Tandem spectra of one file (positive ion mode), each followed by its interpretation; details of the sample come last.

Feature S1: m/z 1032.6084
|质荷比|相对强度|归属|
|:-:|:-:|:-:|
|1032.6089|609|C52H90NO19+ precursor|
|674.4694|209||
|673.4673|1000|C40H65O8+|
|659.4523|337|C39H63O8+|
|655.4542|329||
|642.4456|167||
|641.4409|989|C39H61O7+|
|623.4305|448||
|381.2628|191||
|367.2477|346|C21H35O5+|
|349.2372|378|C21H33O4+|
|293.2115|92|C18H29O3+|
|275.2003|930|C18H27O2+|
|257.1895|112||
|247.2046|101||
|163.1111|102|C11H15O+|
|159.1169|107|C12H15+|
|149.0959|116|C10H13O+|
|147.1165|187|C11H15+|
|145.1013|148|C11H13+|
|133.1014|187|C10H13+|
|131.0858|145|C10H11+|
|121.1015|130|C9H13+|
|119.0858|236|C9H11+|
|117.0703|104|C9H9+|
|109.0653|304|C7H9O+|
|107.0858|205|C8H11+|
|107.0495|131|C7H7O+|
|105.0703|397|C8H9+|
|95.0860|253|C7H11+|
|95.0497|125|C6H7O+|
|93.0704|315|C7H9+|
|91.0546|333|C7H7+|
|83.0861|187|C6H11+|
|81.0705|846|C6H9+|
|79.0549|407|C6H7+|
-> Best ion formula, uncertain: C52H90NO19+. Estimated probability 0.69. Elutes at 647 s.

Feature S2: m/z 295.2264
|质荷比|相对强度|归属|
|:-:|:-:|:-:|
|295.2279|290|C18H31O3+ precursor|
|278.2193|94||
|277.2160|1000|C18H29O2+|
|259.2051|60||
|249.2204|59||
|231.2094|56||
|165.1273|89|C11H17O+|
|161.1324|55|C12H17+|
|151.1117|194|C10H15O+|
|149.1325|46|C11H17+|
|147.1169|65|C11H15+|
|135.1170|47|C10H15+|
|133.1011|97|C10H13+|
|121.1012|70|C9H13+|
|113.0965|101|C7H13O+|
|111.0807|163|C7H11O+|
|109.1017|78|C8H13+|
|107.0860|81|C8H11+|
|105.0704|72|C8H9+|
|97.0653|49|C6H9O+|
|95.0859|92|C7H11+|
|95.0496|112|C6H7O+|
|93.0704|142|C7H9+|
|91.0547|89|C7H7+|
|85.1017|55|C6H13+|
|83.0860|57|C6H11+|
|83.0498|63|C5H7O+|
|81.0705|204|C6H9+|
|81.0341|177|C5H5O+|
|79.0549|138|C6H7+|
|69.0706|128|C5H9+|
|67.0550|181|C5H7+|
|57.0707|53|C4H9+|
|55.0551|139|C4H7+|
|55.0186|115|C3H3O+|
|53.0395|53|C4H5+|
-> Tentatively the lipid FA 18:3;O (C18H30O3, [M+H]+). Estimated probability 0.55. Elutes at 649 s.

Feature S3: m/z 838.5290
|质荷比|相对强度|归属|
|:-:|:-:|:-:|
|659.4158|151|C38H59O9+|
|641.4422|301|C39H61O7+|
|623.4294|298||
|561.3769|115||
|544.3697|171||
|543.3679|1000|C33H51O6+|
|529.3506|244||
|349.2370|370|C21H33O4+|
|293.2113|109|C18H29O3+|
|289.1801|77|C18H25O3+|
|275.2003|801|C18H27O2+|
|257.1895|192||
|163.1115|86|C11H15O+|
|159.1163|117|C12H15+|
|149.0963|94|C10H13O+|
|147.1168|82|C11H15+|
|145.1011|156|C11H13+|
|135.1168|93|C10H15+|
|133.1011|188|C10H13+|
|131.0857|206|C10H11+|
|121.0650|83|C8H9O+|
|119.0859|163|C9H11+|
|117.0703|84|C9H9+|
|109.0650|98|C7H9O+|
|107.0858|142|C8H11+|
|107.0495|78|C7H7O+|
|105.0702|253|C8H9+|
|97.0651|94|C6H9O+|
|95.0859|183|C7H11+|
|93.0703|264|C7H9+|
|91.0547|258|C7H7+|
|83.0498|98|C5H7O+|
|81.0705|366|C6H9+|
|79.0548|236|C6H7+|
|69.0706|171|C5H9+|
|67.0549|266|C5H7+|
-> Best ion formula, uncertain: C45H76NO13+. Estimated probability 0.51. Elutes at 651 s.

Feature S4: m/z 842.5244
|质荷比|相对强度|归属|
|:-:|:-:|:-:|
|842.5269|298|C44H76NO14+ precursor|
|647.8149|107||
|645.4359|509|C38H61O8+|
|627.4226|158||
|613.4055|483||
|612.3934|109||
|595.3974|158||
|551.2838|102||
|547.3608|480||
|533.3463|126||
|515.3358|136||
|381.2653|106|C22H37O5+|
|349.2354|109||
|321.2051|313||
|275.2002|322|C18H27O2+|
|241.1441|156|C13H21O4+|
|163.1116|111|C11H15O+|
|149.0961|106|C10H13O+|
|145.1012|173|C11H13+|
|133.1012|117|C10H13+|
|131.0857|326|C10H11+|
|121.1010|156|C9H13+|
|119.0859|165|C9H11+|
|117.0700|133|C9H9+|
|109.0652|135|C7H9O+|
|107.0860|352|C8H11+|
|105.0701|305|C8H9+|
|95.0861|285|C7H11+|
|95.0494|114|C6H7O+|
|93.0704|545|C7H9+|
|91.0547|435|C7H7+|
|81.0705|1000|C6H9+|
|79.0548|448|C6H7+|
|71.0499|136|C4H7O+|
|69.0705|357|C5H9+|
|67.0550|527|C5H7+|
-> Best ion formula, uncertain: C44H76NO14+. Another ion of the same compound would help confirm this. Estimated probability 0.73. Elutes at 655 s.

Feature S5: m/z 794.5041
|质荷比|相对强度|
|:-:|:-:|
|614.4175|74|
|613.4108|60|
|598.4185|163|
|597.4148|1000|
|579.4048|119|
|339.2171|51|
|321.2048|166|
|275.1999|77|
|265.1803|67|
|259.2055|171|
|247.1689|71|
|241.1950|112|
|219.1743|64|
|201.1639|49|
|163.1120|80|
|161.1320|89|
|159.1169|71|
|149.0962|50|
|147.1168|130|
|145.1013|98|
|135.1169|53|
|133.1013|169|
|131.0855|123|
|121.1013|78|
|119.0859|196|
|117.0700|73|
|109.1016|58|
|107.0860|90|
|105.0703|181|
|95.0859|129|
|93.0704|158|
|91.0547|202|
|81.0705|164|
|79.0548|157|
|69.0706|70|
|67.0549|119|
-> Small ions: 163.1120 C11H15O+, 159.1169 C12H15+, 147.1168 C11H15+, 145.1013 C11H13+, 135.1169 C10H15+, 133.1013 C10H13+, 131.0855 C10H11+, 121.1013 C9H13+, 119.0859 C9H11+, 117.0700 C9H9+, 109.1016 C8H13+, 107.0860 C8H11+, 105.0703 C8H9+, 95.0859 C7H11+, 93.0704 C7H9+, 91.0547 C7H7+, 81.0705 C6H9+, 79.0548 C6H7+, 69.0706 C5H9+, 67.0549 C5H7+. Formula: undetermined. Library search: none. Elutes at 657 s.

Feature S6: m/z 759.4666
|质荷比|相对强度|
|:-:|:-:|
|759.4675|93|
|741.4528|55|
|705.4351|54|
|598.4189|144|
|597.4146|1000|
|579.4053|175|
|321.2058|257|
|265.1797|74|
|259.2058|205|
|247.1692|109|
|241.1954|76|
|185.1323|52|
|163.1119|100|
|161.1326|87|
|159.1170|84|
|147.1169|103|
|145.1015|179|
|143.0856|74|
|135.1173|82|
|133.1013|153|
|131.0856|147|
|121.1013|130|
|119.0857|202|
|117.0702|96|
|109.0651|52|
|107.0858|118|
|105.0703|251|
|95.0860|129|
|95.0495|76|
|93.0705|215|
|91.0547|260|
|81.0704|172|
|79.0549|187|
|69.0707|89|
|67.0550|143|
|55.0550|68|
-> Neutral losses: C6H10O5 to 597.4146, C6H12O6 to 579.4053. Tentative formulas, best first: C43H67O11+ 0.86. If right, neutral C43H66O11, [M+H]+. Assuming C43H67O11+: fragment formulas: 705.4351 C43H61O8+, 597.4146 C37H57O6+, 579.4053 C37H55O5+, 321.2058 C19H29O4+, 265.1797 C16H25O3+, 259.2058 C18H27O+, 247.1692 C16H23O2+, 241.1954 C18H25+, 185.1323 C14H17+, 163.1119 C11H15O+, 161.1326 C12H17+, 159.1170 C12H15+, 147.1169 C11H15+, 145.1015 C11H13+, 143.0856 C11H11+, 135.1173 C10H15+, 133.1013 C10H13+, 131.0856 C10H11+, 121.1013 C9H13+, 119.0857 C9H11+, 117.0702 C9H9+, 109.0651 C7H9O+, 107.0858 C8H11+, 105.0703 C8H9+, 95.0860 C7H11+, 95.0495 C6H7O+, 93.0705 C7H9+, 91.0547 C7H7+, 81.0704 C6H9+, 79.0549 C6H7+, 69.0707 C5H9+, 67.0550 C5H7+, 55.0550 C4H7+. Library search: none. Elutes at 657 s.

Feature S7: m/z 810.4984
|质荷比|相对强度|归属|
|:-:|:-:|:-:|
|632.4207|130||
|631.4203|717|C37H59O8+|
|614.4064|143|C36H56NO7+|
|613.4100|1000|C37H57O7+|
|597.4113|61||
|595.3994|210||
|475.3044|55||
|349.2378|179|C21H33O4+|
|339.2160|121||
|321.2064|395|C19H29O4+|
|293.2101|55||
|275.2006|286|C18H27O2+|
|265.1806|102|C16H25O3+|
|247.1692|117|C16H23O2+|
|219.1742|57|C15H23O+|
|159.1169|111|C12H15+|
|147.1167|63|C11H15+|
|145.1013|65|C11H13+|
|135.1167|63|C10H15+|
|133.1010|111|C10H13+|
|131.0854|135|C10H11+|
|121.1013|121|C9H13+|
|119.0859|148|C9H11+|
|109.1016|132|C8H13+|
|109.0652|107|C7H9O+|
|107.0859|245|C8H11+|
|107.0494|57|C7H7O+|
|105.0704|242|C8H9+|
|97.0652|59|C6H9O+|
|95.0859|284|C7H11+|
|93.0705|272|C7H9+|
|91.0546|254|C7H7+|
|81.0705|390|C6H9+|
|79.0549|204|C6H7+|
|69.0705|155|C5H9+|
|67.0550|273|C5H7+|
-> Ion C43H72NO13+, likely [M+NH4]+ of C43H68O13; structure open. Estimated probability 0.87. Elutes at 659 s.

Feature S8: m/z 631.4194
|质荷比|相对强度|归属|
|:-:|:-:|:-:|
|631.4231|625|C37H59O8+ precursor|
|614.4106|215||
|613.4082|1000||
|612.3964|212||
|595.3983|266||
|349.2390|141|C21H33O4+|
|339.2166|58|C19H31O5+|
|321.2054|235||
|275.2010|195|C18H27O2+|
|265.1802|51|C16H25O3+|
|247.1694|67|C16H23O2+|
|163.1124|75|C11H15O+|
|159.1174|58|C12H15+|
|149.0962|145|C10H13O+|
|145.1011|135|C11H13+|
|137.0966|74|C9H13O+|
|133.1015|163|C10H13+|
|131.0857|187|C10H11+|
|123.0807|53|C8H11O+|
|121.1016|159|C9H13+|
|119.0857|264|C9H11+|
|109.1017|149|C8H13+|
|109.0652|361|C7H9O+|
|107.0860|153|C8H11+|
|105.0704|265|C8H9+|
|95.0860|238|C7H11+|
|95.0497|52|C6H7O+|
|93.0703|338|C7H9+|
|91.0549|332|C7H7+|
|89.0603|52||
|81.0704|807|C6H9+|
|79.0548|345|C6H7+|
|69.0704|156|C5H9+|
|67.0550|359|C5H7+|
|55.0551|178|C4H7+|
|55.0187|52|C3H3O+|
-> Best ion formula, uncertain: C37H59O8+. Estimated probability 0.74. Elutes at 661 s.

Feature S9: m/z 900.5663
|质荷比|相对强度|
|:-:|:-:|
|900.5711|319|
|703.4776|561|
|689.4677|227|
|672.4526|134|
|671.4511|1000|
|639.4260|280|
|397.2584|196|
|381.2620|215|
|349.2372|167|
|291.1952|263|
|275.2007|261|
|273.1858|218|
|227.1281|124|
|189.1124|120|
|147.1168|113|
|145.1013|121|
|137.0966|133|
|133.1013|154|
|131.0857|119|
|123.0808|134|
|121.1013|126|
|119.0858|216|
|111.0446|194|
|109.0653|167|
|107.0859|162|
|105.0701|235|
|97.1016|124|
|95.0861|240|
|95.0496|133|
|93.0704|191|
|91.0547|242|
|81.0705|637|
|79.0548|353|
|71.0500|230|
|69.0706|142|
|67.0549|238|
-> Small ions: 147.1168 C11H15+, 145.1013 C11H13+, 137.0966 C9H13O+, 133.1013 C10H13+, 131.0857 C10H11+, 123.0808 C8H11O+, 121.1013 C9H13+, 119.0858 C9H11+, 111.0446 C6H7O2+, 109.0653 C7H9O+, 107.0859 C8H11+, 105.0701 C8H9+, 97.1016 C7H13+, 95.0861 C7H11+, 95.0496 C6H7O+, 93.0704 C7H9+, 91.0547 C7H7+, 81.0705 C6H9+, 79.0548 C6H7+, 69.0706 C5H9+, 67.0549 C5H7+. Formula: undetermined. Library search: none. Elutes at 662 s.

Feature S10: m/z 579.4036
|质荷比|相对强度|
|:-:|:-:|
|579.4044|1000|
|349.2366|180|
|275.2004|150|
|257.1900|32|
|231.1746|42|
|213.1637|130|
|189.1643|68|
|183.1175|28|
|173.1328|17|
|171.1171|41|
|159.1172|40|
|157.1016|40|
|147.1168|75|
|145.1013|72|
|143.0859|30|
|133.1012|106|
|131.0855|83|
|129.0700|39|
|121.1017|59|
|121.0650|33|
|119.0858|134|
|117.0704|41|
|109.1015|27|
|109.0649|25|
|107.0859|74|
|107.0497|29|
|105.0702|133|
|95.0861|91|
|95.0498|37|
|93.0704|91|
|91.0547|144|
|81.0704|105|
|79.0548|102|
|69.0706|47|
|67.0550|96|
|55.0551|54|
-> Small ions: 173.1328 C13H17+, 171.1171 C13H15+, 159.1172 C12H15+, 157.1016 C12H13+, 147.1168 C11H15+, 145.1013 C11H13+, 143.0859 C11H11+, 133.1012 C10H13+, 131.0855 C10H11+, 129.0700 C10H9+, 121.1017 C9H13+, 121.0650 C8H9O+, 119.0858 C9H11+, 117.0704 C9H9+, 109.1015 C8H13+, 109.0649 C7H9O+, 107.0859 C8H11+, 107.0497 C7H7O+, 105.0702 C8H9+, 95.0861 C7H11+, 95.0498 C6H7O+, 93.0704 C7H9+, 91.0547 C7H7+, 81.0704 C6H9+, 79.0548 C6H7+. Formula: undetermined. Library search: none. Elutes at 662 s.

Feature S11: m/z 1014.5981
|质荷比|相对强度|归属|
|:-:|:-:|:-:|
|1014.6018|98|C52H88NO18+ precursor|
|835.5175|60||
|674.4710|117||
|673.4670|542|C40H65O8+|
|656.4636|50||
|655.4563|351|C40H63O7+|
|642.4438|167||
|641.4404|1000|C39H61O7+|
|624.4369|81||
|623.4301|528|C39H59O6+|
|349.2368|304|C21H33O4+|
|293.2109|88|C18H29O3+|
|276.2028|67||
|275.2005|803|C18H27O2+|
|257.1901|71|C18H25O+|
|247.2055|62|C17H27O+|
|163.1119|52|C11H15O+|
|159.1169|58|C12H15+|
|147.1170|73|C11H15+|
|145.1012|82|C11H13+|
|133.1011|94|C10H13+|
|131.0855|88|C10H11+|
|121.1016|57|C9H13+|
|121.0651|48|C8H9O+|
|119.0857|116|C9H11+|
|117.0701|55|C9H9+|
|109.0650|107|C7H9O+|
|107.0859|88|C8H11+|
|107.0496|51|C7H7O+|
|105.0702|147|C8H9+|
|95.0860|95|C7H11+|
|93.0703|148|C7H9+|
|91.0547|130|C7H7+|
|83.0862|80|C6H11+|
|81.0704|280|C6H9+|
|79.0548|139|C6H7+|
-> Best ion formula, uncertain: C52H88NO18+. Estimated probability 0.53. Elutes at 664 s.

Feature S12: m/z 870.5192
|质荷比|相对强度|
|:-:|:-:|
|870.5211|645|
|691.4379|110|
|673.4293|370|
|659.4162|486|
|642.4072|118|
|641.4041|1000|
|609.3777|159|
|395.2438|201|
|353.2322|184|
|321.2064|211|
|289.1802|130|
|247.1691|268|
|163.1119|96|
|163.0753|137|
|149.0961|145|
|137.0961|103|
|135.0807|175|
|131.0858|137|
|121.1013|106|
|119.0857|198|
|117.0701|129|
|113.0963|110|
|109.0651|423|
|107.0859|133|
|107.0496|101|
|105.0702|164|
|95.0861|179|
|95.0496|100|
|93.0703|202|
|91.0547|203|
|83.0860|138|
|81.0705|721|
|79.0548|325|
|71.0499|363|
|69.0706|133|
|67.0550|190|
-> Small ions: 163.1119 C11H15O+, 149.0961 C10H13O+, 137.0961 C9H13O+, 135.0807 C9H11O+, 131.0858 C10H11+, 121.1013 C9H13+, 119.0857 C9H11+, 117.0701 C9H9+, 113.0963 C7H13O+, 109.0651 C7H9O+, 107.0859 C8H11+, 107.0496 C7H7O+, 105.0702 C8H9+, 95.0861 C7H11+, 95.0496 C6H7O+, 93.0703 C7H9+, 91.0547 C7H7+, 83.0860 C6H11+, 81.0705 C6H9+, 79.0548 C6H7+, 71.0499 C4H7O+. Formula: undetermined. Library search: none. Elutes at 664 s.

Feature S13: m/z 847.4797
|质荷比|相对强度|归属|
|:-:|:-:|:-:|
|847.4816|1000|C44H72NaO14+ precursor|
|611.4037|20||
|565.2932|25||
|523.2544|108|C27H39O10+|
|163.8486|15||
|119.0861|19|C9H11+|
|81.0708|73|C6H9+|
|67.0550|31|C5H7+|
|61.0292|16|C2H5O2+|
-> Best ion formula, uncertain: C44H72NaO14+. Estimated probability 0.63. Elutes at 666 s.
Structure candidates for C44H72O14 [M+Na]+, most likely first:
CCC(=O)OC(CC=C(C)C(=O)OC)C(C)C(OC(C)=O)C(CC(C)C(OC(=O)CC(C)C)C1CC(C)CC2(CC(C)CC(C(O)C(C)=O)O2)O1)OC(=O)CC(C)C 43%
CCC(=O)OC(CC=C(C)C(=O)OC)C(C)C(OC(C)=O)C(CC(C)C(OC(=O)C(C)CC)C1CC(C)CC2(CC(C)CC(C(O)C(C)=O)O2)O1)OC(=O)C(C)CC 7%
CCC(=O)OC(CC=C(C)C(=O)OC)C(C)C(OC(=O)CC(C)C)C(CC(C)C(OC(=O)CC(C)C)C1CC(C)CC2(CC(C)CC(C(O)C(C)=O)O2)O1)OC(C)=O 3%
other 47%

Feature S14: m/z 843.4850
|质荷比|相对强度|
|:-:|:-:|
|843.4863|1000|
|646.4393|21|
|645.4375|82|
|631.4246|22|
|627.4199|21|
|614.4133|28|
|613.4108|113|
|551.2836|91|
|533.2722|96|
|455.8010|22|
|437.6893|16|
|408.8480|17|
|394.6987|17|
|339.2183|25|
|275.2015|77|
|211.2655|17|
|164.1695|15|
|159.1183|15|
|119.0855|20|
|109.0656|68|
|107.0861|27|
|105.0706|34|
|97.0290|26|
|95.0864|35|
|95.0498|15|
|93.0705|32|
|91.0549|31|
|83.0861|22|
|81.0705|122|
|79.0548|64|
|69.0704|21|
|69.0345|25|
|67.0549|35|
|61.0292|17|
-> Small ions: 119.0855 C9H11+, 109.0656 C7H9O+, 107.0861 C8H11+, 105.0706 C8H9+, 97.0290 C5H5O2+, 95.0498 C6H7O+, 93.0705 C7H9+, 91.0549 C7H7+, 83.0861 C6H11+, 81.0705 C6H9+, 79.0548 C6H7+, 69.0704 C5H9+, 67.0549 C5H7+. Formula: undetermined. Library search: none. Elutes at 670 s.

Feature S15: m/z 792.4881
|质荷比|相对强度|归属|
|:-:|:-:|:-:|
|614.4131|146||
|613.4091|1000|C37H57O7+|
|595.3968|173||
|349.2368|44||
|321.2057|161|C19H29O4+|
|275.2003|264|C18H27O2+|
|265.1796|56|C16H25O3+|
|247.1691|64|C16H23O2+|
|219.1744|50|C15H23O+|
|163.1115|48|C11H15O+|
|149.0961|68|C10H13O+|
|145.1011|70|C11H13+|
|133.1013|107|C10H13+|
|131.0858|72|C10H11+|
|119.0856|91|C9H11+|
|107.0859|63|C8H11+|
|107.0495|55|C7H7O+|
|105.0702|145|C8H9+|
|97.0652|218|C6H9O+|
|95.0860|76|C7H11+|
|93.0704|104|C7H9+|
|91.0548|126|C7H7+|
|81.0705|142|C6H9+|
|79.0549|111|C6H7+|
|69.0705|95|C5H9+|
|67.0550|87|C5H7+|
|55.0550|41|C4H7+|
|55.0187|109|C3H3O+|
-> Tentatively arabidopside A, CCC=CCC1C(=O)C=CC1CCCCCCCC(=O)OCC(COC1OC(CO)C(O)C(O)C1O)OC(=O)CCCCCC1C=CC(=O)C1CC=CCC or a related isomer (C43H66O12, [M+NH4]+). Estimated probability 0.52. Elutes at 670 s.
Structure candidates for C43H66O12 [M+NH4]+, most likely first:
arabidopside A, CCC=CCC1C(=O)C=CC1CCCCCCCC(=O)OCC(COC1OC(CO)C(O)C(O)C1O)OC(=O)CCCCCC1C=CC(=O)C1CC=CCC 41%
CCC=CCC1C(=O)C=CC1CCCCCCCC(=O)OC(COC(=O)CCCCCC1C=CC(=O)C1CC=CCC)COC1OC(CO)C(O)C(O)C1O (in silico) 6%
other 53%

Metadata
Study design: Arabidopsis Col-0 plants were locally inoculated with avirulent or virulent Pseudomonas syringae, or MgCl2 as control, to induce systemic acquired resistance. Metabolomics of local infected leaves and uninfected distal leaves was compared.
Run type: pooled QC
Data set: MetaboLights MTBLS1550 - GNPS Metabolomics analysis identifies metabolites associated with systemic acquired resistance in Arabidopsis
